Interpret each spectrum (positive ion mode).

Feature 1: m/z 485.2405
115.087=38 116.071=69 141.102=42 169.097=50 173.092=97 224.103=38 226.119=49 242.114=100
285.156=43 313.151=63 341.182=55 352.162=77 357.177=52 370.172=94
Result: By mass alone: 173.092 C7H13N2O3+, 169.097 C8H13N2O2+, 141.102 C7H13N2O+, 116.071 C5H10NO2+, 115.087 C5H11N2O+. No confident formula. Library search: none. Observed at 0.9 min.

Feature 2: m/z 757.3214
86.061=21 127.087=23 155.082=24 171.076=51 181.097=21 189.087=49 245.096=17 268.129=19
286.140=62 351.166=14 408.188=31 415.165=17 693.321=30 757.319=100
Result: By mass alone: 171.076 C7H11N2O3+, 155.082 C7H11N2O2+, 127.087 C6H11N2O+, 86.061 C4H8NO+. No confident formula. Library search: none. Observed at 0.9 min.

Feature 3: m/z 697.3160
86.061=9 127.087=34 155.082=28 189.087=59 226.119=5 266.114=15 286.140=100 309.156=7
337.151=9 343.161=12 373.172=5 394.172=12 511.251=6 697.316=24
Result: Ion formula probably C29H45N8O12+. (p = 0.77). Observed at 0.9 min.
Peaks:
86.061 C4H8NO+
127.087 C6H11N2O+
155.082 C7H11N2O2+
189.087 C7H13N2O4+
226.119 C10H16N3O3+
266.114 C12H16N3O4+
286.140 C12H20N3O5+
309.156 C14H21N4O4+
697.316 precursor

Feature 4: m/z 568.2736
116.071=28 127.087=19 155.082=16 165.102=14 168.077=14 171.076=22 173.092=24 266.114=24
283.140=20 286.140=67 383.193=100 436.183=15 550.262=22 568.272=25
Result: Likely formula C24H37N7O9 ([M+H]+, ion C24H38N7O9+). This scan alone may not settle the call. (p = 0.83). Observed at 0.9 min.
Peaks:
116.071 C5H10NO2+
127.087 C6H11N2O+
155.082 C7H11N2O2+
165.102 C9H13N2O+
168.077 C7H10N3O2+
171.076 C7H11N2O3+
173.092 C7H13N2O3+
266.114 C12H16N3O4+
283.140 C12H19N4O4+
286.140 C12H20N3O5+
383.193 C17H27N4O6+
436.183 C19H26N5O7+
550.262 C24H36N7O8+ loss of H2O
568.272 precursor
Ranked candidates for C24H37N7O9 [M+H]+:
CC(NC(=O)C1CCCN1C(=O)CN)C(=O)NCC(=O)N1CCCC1C(=O)N1CC(O)CC1C(=O)NCC(=O)O, p=15%
none of these, p=85%

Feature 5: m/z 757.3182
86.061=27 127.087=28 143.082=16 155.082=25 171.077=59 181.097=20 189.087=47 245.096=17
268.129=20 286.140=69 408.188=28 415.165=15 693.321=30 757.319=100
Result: By mass alone: 171.077 C7H11N2O3+, 155.082 C7H11N2O2+, 143.082 C6H11N2O2+, 127.087 C6H11N2O+, 86.061 C4H8NO+. No confident formula. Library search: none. Observed at 1.0 min.

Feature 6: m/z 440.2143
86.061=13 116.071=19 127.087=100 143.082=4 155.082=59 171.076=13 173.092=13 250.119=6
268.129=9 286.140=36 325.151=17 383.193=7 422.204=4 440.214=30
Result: [M+H]+ of C19H29N5O7; probably NCC(=O)N1CCCC1C(=O)N1CC(O)CC1C(=O)NCC(=O)N1CCCC1C(=O)O or a near isomer. (p = 0.72). Observed at 1.0 min.
Peaks:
86.061 C4H8NO+
116.071 C5H10NO2+
127.087 C6H11N2O+
143.082 C6H11N2O2+
155.082 C7H11N2O2+
171.076 C7H11N2O3+
173.092 C7H13N2O3+
250.119 C12H16N3O3+
268.129 C12H18N3O4+
286.140 C12H20N3O5+
325.151 C14H21N4O5+
383.193 C17H27N4O6+ loss of C2H3NO
422.204 C19H28N5O6+ loss of H2O
440.214 precursor
Ranked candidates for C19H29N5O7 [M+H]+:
NCC(=O)N1CCCC1C(=O)N1CC(O)CC1C(=O)NCC(=O)N1CCCC1C(=O)O, p=72%
none of these, p=28%

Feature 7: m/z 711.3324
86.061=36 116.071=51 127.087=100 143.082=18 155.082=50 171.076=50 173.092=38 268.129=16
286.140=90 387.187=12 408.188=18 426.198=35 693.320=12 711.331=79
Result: Ion formula probably C30H47N8O12+. (p = 0.51). Observed at 1.0 min.
Peaks:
86.061 C4H8NO+
116.071 C5H10NO2+
127.087 C6H11N2O+
143.082 C6H11N2O2+
155.082 C7H11N2O2+
171.076 C7H11N2O3+
173.092 C7H13N2O3+
268.129 C12H18N3O4+
286.140 C12H20N3O5+
693.320 C30H45N8O11+ loss of H2O
711.331 precursor
Ranked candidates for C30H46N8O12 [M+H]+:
CC(O)C(NC(=O)CNC(=O)C1CC(O)CN1C(=O)C1CCCN1C(=O)CN)C(=O)N1CC(O)CC1C(=O)NCC(=O)N1CCCC1C(=O)O (in silico), p=10%
none of these, p=90%

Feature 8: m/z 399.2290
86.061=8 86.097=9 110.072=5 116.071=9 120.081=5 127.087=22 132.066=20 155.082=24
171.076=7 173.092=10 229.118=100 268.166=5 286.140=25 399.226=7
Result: By mass alone: 173.092 C7H13N2O3+, 171.076 C7H11N2O3+, 155.082 C7H11N2O2+, 132.066 C5H10NO3+, 127.087 C6H11N2O+, 116.071 C5H10NO2+, 86.097 C5H12N+, 86.061 C4H8NO+. Tentative formulas, best first: C23H31N2O4+, score 0.13. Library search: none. Observed at 1.0 min.

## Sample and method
Species: Alteromonas
Mass spectrometer: Q Exactive
Sample metadata: medium: iron-supplemented medium; genotype: wild type; method: native ESI with post-column iron addition; extract: PPL SPE, not acidified
Data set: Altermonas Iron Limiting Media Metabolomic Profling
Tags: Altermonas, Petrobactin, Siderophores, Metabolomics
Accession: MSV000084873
